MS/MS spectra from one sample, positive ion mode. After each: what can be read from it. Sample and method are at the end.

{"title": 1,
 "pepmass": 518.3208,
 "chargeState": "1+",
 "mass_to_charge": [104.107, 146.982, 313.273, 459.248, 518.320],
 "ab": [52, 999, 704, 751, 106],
 "ann": ["C5H14NO+", "C2H5NaO4P+", "C19H37O3+", "C21H41NaO7P+ (C3H9N lost)", "C24H50NNaO7P+ (precursor)"]}
Interpretation: Tentatively the lipid LPC 16:0 (C24H50NO7P, [M+Na]+). It comes off at 18.1 min.

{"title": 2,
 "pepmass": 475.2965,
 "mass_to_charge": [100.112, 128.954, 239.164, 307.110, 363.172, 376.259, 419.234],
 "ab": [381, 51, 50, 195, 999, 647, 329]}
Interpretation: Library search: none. No formula scored well. Losses from the precursor: C4H8 to 419.234. Fragments with one fitting formula: 100.112 C6H14N+. It comes off at 18.1 min.

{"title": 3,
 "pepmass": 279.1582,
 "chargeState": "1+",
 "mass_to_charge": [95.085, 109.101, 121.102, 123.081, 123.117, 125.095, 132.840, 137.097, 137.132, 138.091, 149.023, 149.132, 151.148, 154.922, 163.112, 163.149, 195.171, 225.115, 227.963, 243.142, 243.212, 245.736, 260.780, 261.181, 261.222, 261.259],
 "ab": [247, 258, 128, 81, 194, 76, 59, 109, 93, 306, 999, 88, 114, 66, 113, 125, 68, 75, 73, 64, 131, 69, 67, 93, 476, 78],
 "ann": ["C7H11+", "C8H13+", "C9H13+", "C8H11O+", "C9H15+", "C8H13O+", "", "", "C10H17+", "", "C8H5O3+", "C11H17+", "C11H19+", "", "C11H15O+", "C12H19+", "", "", "", "", "", "", "", "", "", ""]}
Interpretation: Likely formula C16H22O4 ([M+H]+, ion C16H23O4+). Likely class: Benzene and substituted derivatives. It comes off at 18.2 min.
Chance of each structure for C16H22O4 [M+H]+: Dibutyl phthalate, CCCCOC(=O)c1ccccc1C(=O)OCCCC: 10%; Octyl hydrogen phthalate, CCCCCCCCOC(=O)c1ccccc1C(=O)O: 4%; Diisobutyl phthalate, CC(C)COC(=O)c1ccccc1C(=O)OCC(C)C: 3%; none of these: 83%

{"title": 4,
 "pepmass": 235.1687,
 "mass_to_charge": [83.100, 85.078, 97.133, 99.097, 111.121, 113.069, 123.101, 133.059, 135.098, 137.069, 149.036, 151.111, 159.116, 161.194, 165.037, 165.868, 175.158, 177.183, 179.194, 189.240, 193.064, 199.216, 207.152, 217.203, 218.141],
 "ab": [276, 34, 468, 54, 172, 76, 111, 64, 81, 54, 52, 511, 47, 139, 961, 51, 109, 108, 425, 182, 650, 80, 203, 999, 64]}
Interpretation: Ion formula C15H23O2+; adduct and structure open. A better scan would help confirm this. Some main peaks are unassigned, so the spectrum may be mixed. It comes off at 18.2 min.

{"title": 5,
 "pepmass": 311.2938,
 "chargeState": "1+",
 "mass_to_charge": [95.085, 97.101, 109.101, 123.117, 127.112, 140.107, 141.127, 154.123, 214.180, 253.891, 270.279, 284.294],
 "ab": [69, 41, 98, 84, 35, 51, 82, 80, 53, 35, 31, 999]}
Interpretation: Ion formula C20H39O2+; adduct and structure open. A better scan would help confirm this. Some main peaks are unassigned, so the spectrum may be mixed. It comes off at 18.3 min.

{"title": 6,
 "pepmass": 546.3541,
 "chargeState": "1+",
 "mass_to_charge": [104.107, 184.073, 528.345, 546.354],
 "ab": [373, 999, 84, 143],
 "ann": ["C5H14NO+", "C5H15NO4P+", "C28H51NO6P+ (H2O lost)", "C28H53NO7P+ (precursor)"]}
Interpretation: Probably LPC 20:3, C28H52NO7P, as [M+H]+. It comes off at 18.4 min.

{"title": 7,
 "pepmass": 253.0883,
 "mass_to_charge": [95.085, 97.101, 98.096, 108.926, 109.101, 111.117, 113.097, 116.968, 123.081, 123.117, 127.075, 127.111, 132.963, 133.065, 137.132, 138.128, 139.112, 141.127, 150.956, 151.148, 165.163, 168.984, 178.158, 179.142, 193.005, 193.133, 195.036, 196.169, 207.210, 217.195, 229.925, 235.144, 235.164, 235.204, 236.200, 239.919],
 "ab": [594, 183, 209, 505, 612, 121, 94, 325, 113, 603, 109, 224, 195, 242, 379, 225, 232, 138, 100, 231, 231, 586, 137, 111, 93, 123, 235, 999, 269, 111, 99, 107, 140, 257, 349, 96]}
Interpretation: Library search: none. No formula scored well. Fragments with one fitting formula: 139.112 C9H15O+, 127.075 C7H11O2+, 123.117 C9H15+, 123.081 C8H11O+, 113.097 C7H13O+, 111.117 C8H15+, 109.101 C8H13+, 97.101 C7H13+, 95.085 C7H11+. It comes off at 18.4 min.

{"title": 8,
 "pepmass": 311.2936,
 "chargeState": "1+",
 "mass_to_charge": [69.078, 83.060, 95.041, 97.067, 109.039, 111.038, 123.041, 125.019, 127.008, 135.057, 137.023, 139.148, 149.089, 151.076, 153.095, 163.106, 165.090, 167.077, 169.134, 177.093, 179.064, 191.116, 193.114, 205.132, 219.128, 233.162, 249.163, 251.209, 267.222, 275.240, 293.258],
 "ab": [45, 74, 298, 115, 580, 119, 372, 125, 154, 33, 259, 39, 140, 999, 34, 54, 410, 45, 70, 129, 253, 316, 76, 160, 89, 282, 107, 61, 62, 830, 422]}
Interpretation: Tentative composition C20H39O2+. Some main peaks are unassigned, so the spectrum may be mixed. It comes off at 18.5 min.

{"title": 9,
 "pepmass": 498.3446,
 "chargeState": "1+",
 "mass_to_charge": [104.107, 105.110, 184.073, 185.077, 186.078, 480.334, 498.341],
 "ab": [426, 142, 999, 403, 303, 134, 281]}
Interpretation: Ion formula C24H51NO7P+; adduct and structure open. Likely class: Glycerophospholipids. The selected precursor is its M+2 isotope peak. It comes off at 18.5 min.

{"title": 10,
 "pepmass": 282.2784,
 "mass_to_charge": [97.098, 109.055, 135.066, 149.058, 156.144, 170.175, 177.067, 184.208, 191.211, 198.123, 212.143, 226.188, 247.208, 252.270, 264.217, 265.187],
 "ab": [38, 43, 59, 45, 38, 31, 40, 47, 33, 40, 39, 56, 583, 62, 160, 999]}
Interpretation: Tentative composition C18H36NO+. Some main peaks are unassigned, so the spectrum may be mixed. It comes off at 18.6 min.

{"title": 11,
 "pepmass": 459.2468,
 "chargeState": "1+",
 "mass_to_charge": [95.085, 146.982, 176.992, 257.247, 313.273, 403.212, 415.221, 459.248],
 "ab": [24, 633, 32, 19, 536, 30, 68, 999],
 "ann": ["", "C2H5NaO4P+", "C3H7NaO5P+", "", "C19H37O3+", "", "C19H37NaO6P+ (C2H4O lost)", "C21H41NaO7P+ (precursor)"]}
Interpretation: Tentatively C=COP(=O)(O)OCC(O)COC(=O)CCCCCCCCCCCCCCC or a related isomer (C21H41O7P, [M+Na]+). Likely class: Glycerophospholipids. It comes off at 18.6 min.
Chance of each structure for C21H41O7P [M+Na]+: C=COP(=O)(O)OCC(O)COC(=O)CCCCCCCCCCCCCCC: 25%; CCCCCCCCCCCCCCCC(=O)OCC(O)COP1(=O)OCCO1 (in silico): 10%; none of these: 65%

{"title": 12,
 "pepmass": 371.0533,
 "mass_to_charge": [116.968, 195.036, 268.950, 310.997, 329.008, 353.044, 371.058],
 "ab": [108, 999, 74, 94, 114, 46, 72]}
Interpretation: Likely metal adduct ion. It comes off at 19.0 min.

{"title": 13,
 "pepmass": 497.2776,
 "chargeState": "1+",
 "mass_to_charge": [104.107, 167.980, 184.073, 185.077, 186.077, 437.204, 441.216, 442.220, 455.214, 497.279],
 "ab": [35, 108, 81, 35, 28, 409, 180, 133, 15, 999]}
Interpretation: Ion formula C28H43NaO4P+; adduct and structure open. This ion alone may not settle the call. It comes off at 19.6 min.

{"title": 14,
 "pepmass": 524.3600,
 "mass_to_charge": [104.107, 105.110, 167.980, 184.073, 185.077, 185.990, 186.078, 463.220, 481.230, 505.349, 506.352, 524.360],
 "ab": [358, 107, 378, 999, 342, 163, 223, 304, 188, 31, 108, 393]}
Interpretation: Tentative composition C26H53NO7P+. The selected precursor is its M+2 isotope peak. It comes off at 19.6 min.

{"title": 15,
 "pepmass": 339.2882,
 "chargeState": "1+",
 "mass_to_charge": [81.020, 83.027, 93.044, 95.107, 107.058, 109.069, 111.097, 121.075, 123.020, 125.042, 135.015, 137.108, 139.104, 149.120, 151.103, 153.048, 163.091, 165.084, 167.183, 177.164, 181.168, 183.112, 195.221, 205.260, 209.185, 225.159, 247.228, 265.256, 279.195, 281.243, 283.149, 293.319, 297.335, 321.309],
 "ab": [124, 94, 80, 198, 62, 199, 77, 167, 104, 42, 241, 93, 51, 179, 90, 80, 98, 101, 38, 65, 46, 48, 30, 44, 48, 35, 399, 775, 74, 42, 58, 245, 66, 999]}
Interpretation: Ion formula C21H39O3+; adduct and structure open. A better scan would help confirm this. Some main peaks are unassigned, so the spectrum may be mixed. It comes off at 19.7 min.

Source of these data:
Organism or sample type: Homo sapiens
Mass spectrometer: LTQ Orbitrap Velos
Time: 0 hours
Material: Calu-3 2B4 cells
Treatment: MERS-CoV delta4b mutant infection
Method: lipidomics, positive mode
Title: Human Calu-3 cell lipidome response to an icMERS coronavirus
